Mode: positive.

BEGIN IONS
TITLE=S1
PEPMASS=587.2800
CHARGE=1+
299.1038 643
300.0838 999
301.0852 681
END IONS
Formula candidates: C27H43N2O12+ (score 0.11, explains 92%). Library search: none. RT 174 s.

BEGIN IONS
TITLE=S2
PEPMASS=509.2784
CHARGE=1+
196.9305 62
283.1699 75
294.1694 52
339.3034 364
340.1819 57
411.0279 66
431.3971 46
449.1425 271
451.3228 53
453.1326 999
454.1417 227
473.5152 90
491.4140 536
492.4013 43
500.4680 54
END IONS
Ion formula C29H43NaO4P+; adduct and structure open. This ion alone may not settle the call. Much of the strong signal is not assigned to this ion. RT 313 s.

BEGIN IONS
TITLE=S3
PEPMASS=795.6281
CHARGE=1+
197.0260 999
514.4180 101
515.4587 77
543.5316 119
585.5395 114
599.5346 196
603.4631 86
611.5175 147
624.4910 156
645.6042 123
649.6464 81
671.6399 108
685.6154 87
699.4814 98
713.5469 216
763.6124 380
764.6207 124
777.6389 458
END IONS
Best ion formula, uncertain: C54H83O4+. Much of the strong signal is not assigned to this ion. RT 1541 s.

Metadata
Species: Homo sapiens
MS platform: LTQ Velos ETD
Preparation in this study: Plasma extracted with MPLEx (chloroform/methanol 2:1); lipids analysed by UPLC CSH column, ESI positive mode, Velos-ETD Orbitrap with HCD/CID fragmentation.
Sample metadata: method: LC-MS/MS lipidomics, positive mode; clinical group: undiagnosed disease network participant (proband or relative); material: blood plasma
Data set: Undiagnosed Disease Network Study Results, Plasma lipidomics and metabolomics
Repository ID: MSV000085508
